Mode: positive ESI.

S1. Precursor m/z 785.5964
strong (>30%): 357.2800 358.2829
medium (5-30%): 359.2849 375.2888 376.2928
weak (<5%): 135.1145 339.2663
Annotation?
The ion is C48H81O8+. A better scan would help confirm this. Estimated probability 0.97. tR 1192 s.
Ranked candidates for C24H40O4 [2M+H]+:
  Deoxycholic acid, CC(CCC(=O)O)C1CCC2C3CCC4CC(O)CCC4(C)C3CC(O)C12C (0.30)
  not listed (0.70)
Peak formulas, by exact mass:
  339.2663 C24H35O+
  357.2800 C24H37O2+
  375.2888 C24H39O3+

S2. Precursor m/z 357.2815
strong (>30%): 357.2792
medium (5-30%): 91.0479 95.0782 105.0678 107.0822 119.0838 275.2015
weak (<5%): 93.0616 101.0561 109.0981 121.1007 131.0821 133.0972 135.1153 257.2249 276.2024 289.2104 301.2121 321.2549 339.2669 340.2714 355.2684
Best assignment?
Best ion formula, uncertain: C24H37O2+. Possibly formed in the source. tR 1192 s.

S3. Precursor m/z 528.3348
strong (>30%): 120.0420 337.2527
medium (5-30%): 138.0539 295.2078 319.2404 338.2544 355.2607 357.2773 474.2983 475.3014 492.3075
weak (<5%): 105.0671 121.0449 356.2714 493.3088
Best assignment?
C31H46NO6+; most likely C31H45NO6 as [M+H]+. No structure assigned. Likely class: Steroids and steroid derivatives. Estimated probability 0.86. tR 1194 s.
Ranked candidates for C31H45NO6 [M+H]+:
  CC(CCC(=O)Nc1ccccc1C(=O)O)C1CCC2C3C(O)CC4CC(O)CCC4(C)C3CC(O)C12C (0.12)
  not listed (0.88)
Peak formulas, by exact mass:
  138.0539 C7H8NO2+
  295.2078 C21H27O+
  319.2404 C24H31+
  337.2527 C24H33O+
  357.2773 C24H37O2+

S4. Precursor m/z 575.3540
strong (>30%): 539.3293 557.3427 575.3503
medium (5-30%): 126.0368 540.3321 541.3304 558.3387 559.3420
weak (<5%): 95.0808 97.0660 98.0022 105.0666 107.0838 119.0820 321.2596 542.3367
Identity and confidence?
Best ion formula, uncertain: C32H51N2O5S+. Likely class: Steroids and steroid derivatives. Estimated probability 0.67. tR 1196 s.
Ranked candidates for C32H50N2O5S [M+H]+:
  CC(CCC(=O)NCCc1ccc(S(N)(=O)=O)cc1)C1CCC2C3CCC4CC(O)CCC4(C)C3CC(O)C12C (0.13)
  CC(CCC(=O)NCCc1ccc(S(N)(=O)=O)cc1)C1CCC2C3C(O)CC4CC(O)CCC4(C)C3CCC12C (0.08)
  COC(=O)c1nc(NC(=O)CCC(C)C2CCC3C4CCC5CC(O)CCC5(C)C4CC(O)C23C)sc1C(C)C (0.04)
  not listed (0.75)
Peak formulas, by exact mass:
  105.0666 C3H9N2O2+
  126.0368 C6H8NS+
  539.3293 C32H47N2O3S+ loss of 2 H2O
  557.3427 C32H49N2O4S+ loss of H2O
  575.3503 C32H51N2O5S+ precursor

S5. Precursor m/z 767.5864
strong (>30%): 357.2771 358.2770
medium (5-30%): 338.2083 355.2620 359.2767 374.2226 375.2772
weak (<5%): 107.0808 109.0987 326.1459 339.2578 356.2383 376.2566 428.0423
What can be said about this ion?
C48H79O7+; most likely C48H78O7 as [M+H]+. No structure assigned. Likely class: Steroids and steroid derivatives. Estimated probability 0.84. tR 1196 s.
Ranked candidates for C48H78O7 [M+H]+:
  CC(CCC(=O)OC1CCC2(C)C(C1)CC(O)C1C2CCC2(C)C(C(C)CCC(=O)O)CCC12)C1CCC2C3C(O)CC4CC(O)CCC4(C)C3CCC12C (0.10)
  not listed (0.90)
Peak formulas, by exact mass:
  355.2620 C24H35O2+
  357.2771 C24H37O2+
  375.2772 C20H39O6+

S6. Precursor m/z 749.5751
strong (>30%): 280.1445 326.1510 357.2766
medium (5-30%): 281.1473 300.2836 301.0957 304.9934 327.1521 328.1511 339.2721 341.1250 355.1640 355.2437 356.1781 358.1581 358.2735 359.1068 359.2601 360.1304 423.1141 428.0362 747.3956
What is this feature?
Best ion formula, uncertain: C48H77O6+. Estimated probability 0.67. tR 1197 s.
Ranked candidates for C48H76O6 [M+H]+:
  CC1CCC(=O)OC2CCC3(C)C(CCC4C3CC(O)C3(C)C(CCC43)C(C)CCC(=O)OC3CCC4(C)C(CCC5C4CC(O)C4(C)C1CCC54)C3)C2 (0.14)
  not listed (0.86)
Peak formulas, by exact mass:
  280.1445 C19H20O2+•
  326.1510 C20H22O4+•
  355.2437 C27H31+
  357.2766 C24H37O2+
  359.2601 C23H35O3+

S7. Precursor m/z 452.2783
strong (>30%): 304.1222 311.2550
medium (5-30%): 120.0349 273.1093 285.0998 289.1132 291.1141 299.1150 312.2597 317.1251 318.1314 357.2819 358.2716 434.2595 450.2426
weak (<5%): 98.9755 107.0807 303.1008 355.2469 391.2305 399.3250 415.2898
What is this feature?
Best ion formula, uncertain: C21H43NO7P+. tR 1202 s.

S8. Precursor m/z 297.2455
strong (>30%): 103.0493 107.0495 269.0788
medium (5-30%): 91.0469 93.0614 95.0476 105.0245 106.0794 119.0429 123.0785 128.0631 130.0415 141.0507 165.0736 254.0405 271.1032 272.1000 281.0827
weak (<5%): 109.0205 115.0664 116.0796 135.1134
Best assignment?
Best ion formula, uncertain: C18H33O3+. The call may need more than this one scan. Much of the strong signal is not assigned to this ion. tR 1206 s.

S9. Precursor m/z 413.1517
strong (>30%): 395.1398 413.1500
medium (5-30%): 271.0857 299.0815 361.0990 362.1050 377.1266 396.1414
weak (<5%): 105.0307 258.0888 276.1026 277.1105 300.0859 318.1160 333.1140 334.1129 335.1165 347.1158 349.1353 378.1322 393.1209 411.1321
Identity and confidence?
Best ion formula, uncertain: C25H21N2O4+. Estimated probability 0.59. tR 1207 s.
Peak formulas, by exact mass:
  105.0307 C2H5N2O3+
  271.0857 C18H11N2O+
  276.1026 C18H14NO2+
  299.0815 C19H11N2O2+
  333.1140 C21H17O4+ loss of C4H4N2
  334.1129 C23H14N2O+•
  335.1165 C23H15N2O+ loss of C2H6O3
  349.1353 C24H17N2O+ loss of CH2O2 + H2O
  361.0990 C24H13N2O2+ loss of CH8O2
  362.1050 C24H14N2O2+•
  377.1266 C25H17N2O2+ loss of 2 H2O
  395.1398 C25H19N2O3+ loss of H2O
  413.1500 C25H21N2O4+ precursor

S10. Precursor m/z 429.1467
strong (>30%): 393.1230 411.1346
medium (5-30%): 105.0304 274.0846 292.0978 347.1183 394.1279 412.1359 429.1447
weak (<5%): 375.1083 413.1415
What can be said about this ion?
C25H21N2O5+; most likely C25H20N2O5 as [M+H]+. No structure assigned. Estimated probability 0.80. tR 1207 s.
Peak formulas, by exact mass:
  105.0304 C2H5N2O3+
  292.0978 C18H14NO3+
  347.1183 C24H15N2O+ loss of CH6O4
  393.1230 C25H17N2O3+ loss of 2 H2O
  411.1346 C25H19N2O4+ loss of H2O
  429.1447 C25H21N2O5+ precursor

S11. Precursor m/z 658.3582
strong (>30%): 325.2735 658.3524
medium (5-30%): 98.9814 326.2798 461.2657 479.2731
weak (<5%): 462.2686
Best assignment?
Candidate ion formulas, none certain: C31H52N3O12+ 0.21. tR 1209 s.

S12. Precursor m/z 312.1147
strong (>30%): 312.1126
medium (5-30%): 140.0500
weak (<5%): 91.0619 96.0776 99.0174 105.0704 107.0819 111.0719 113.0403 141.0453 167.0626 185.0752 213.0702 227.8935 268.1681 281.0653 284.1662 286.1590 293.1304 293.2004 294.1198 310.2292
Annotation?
Low-mass fragments fit 105.0704 C8H9+. tR 1210 s.

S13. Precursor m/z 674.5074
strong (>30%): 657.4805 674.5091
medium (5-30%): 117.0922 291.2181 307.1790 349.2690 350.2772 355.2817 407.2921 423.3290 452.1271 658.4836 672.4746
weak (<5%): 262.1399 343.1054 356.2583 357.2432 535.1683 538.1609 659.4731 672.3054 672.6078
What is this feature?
Neutral losses: NH3 to 657.4805. Low-mass fragments fit 117.0922 C6H13O2+. tR 1210 s.

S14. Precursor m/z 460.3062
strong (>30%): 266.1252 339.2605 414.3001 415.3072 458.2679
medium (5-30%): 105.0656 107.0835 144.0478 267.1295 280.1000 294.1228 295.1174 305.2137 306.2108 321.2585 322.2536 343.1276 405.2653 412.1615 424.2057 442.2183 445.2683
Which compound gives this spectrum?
Neutral losses: CH2O2 to 414.3001. Low-mass fragments fit 105.0656 C3H9N2O2+. tR 1212 s.

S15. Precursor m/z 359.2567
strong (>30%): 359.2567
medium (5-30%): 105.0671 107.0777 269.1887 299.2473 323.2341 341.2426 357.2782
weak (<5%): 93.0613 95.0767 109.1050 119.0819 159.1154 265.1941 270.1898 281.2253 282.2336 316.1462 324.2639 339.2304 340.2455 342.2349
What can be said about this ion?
Neutral losses: 2 H2O to 323.2341. tR 1213 s.

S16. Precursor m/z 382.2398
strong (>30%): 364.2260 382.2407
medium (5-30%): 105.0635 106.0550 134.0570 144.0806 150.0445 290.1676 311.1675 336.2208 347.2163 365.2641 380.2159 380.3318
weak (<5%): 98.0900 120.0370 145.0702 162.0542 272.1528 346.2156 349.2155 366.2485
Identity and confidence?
Best ion formula, uncertain: C24H32NO3+. Estimated probability 0.59. tR 1213 s.
Ranked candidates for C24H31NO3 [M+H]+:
  COc1cc2c(cc1OC)C(O)C(CC1CCN(Cc3ccccc3)CC1)C2 (0.15)
  not listed (0.85)
Peak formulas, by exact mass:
  144.0806 C10H10N+
  346.2156 C24H28NO+ loss of 2 H2O
  364.2260 C24H30NO2+ loss of H2O
  382.2407 C24H32NO3+ precursor

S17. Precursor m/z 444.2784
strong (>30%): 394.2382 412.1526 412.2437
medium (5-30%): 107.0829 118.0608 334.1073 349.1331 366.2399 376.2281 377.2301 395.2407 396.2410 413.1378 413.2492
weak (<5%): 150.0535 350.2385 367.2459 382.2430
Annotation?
C26H38NO5+; most likely C26H37NO5 as [M+H]+. No structure assigned. Much of the strong signal is not assigned to this ion. tR 1214 s.

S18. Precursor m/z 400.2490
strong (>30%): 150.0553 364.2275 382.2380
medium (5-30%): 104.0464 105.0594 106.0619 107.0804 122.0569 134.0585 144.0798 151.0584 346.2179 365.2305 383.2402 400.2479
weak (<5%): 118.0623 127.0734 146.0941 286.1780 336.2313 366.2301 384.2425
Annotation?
C24H34NO4+; most likely C24H33NO4 as [M+H]+. No structure assigned. Estimated probability 0.86. tR 1214 s.
Ranked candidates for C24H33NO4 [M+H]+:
  CC(=CCCC(C)=CCc1cc(C(=O)O)ccc1N)CCC=C(C)CCC(=O)O (in silico) (0.12)
  not listed (0.88)
Peak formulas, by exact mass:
  144.0798 C10H10N+
  150.0553 C8H8NO2+
  336.2313 C23H30NO+ loss of CH2O2 + H2O
  346.2179 C24H28NO+ loss of 3 H2O
  364.2275 C24H30NO2+ loss of 2 H2O
  382.2380 C24H32NO3+ loss of H2O
  400.2479 C24H34NO4+ precursor

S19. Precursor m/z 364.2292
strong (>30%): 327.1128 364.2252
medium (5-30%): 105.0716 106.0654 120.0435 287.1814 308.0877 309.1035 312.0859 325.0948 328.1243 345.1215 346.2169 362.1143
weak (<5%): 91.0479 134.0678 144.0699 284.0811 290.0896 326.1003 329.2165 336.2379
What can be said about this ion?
Best ion formula, uncertain: C24H30NO2+. tR 1216 s.

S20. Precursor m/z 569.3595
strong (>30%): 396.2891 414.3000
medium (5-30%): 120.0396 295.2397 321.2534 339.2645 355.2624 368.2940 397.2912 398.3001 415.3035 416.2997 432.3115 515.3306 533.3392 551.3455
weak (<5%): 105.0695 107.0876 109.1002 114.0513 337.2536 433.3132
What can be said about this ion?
Neutral losses: 2 H2O to 533.3392. Candidate ion formulas, none certain: C33H49N2O6+ 0.32. tR 1217 s.

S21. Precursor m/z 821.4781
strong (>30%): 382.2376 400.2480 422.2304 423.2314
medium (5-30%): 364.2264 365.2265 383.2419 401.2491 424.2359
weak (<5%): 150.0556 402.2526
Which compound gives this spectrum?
Best ion formula, uncertain: C48H66N2NaO8+. This ion alone may not settle the call. Estimated probability 0.65. tR 1218 s.
Peak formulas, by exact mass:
  150.0556 C8H8NO2+

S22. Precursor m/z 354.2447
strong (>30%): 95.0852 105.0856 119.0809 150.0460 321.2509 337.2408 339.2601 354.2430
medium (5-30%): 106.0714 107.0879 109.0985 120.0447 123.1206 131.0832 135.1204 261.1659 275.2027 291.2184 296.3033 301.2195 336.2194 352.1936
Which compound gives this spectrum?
Best ion formula, uncertain: C23H32NO2+. Much of the strong signal is not assigned to this ion. tR 1219 s.

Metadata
Species: Bacillus velezensis
Instrument: micrOTOF-Q II
Study design: Marine bacterial isolates were grown in A1 liquid medium and extracted with ethyl acetate for molecular networking. The runs cover different isolates plus a medium control.
Preparation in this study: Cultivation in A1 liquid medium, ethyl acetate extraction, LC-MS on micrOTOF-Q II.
Material: culture extract
Medium: A1 liquid medium
Extract: ethyl acetate
Study: Dataset Creation from GNPS Molcular Networking - LOTE03
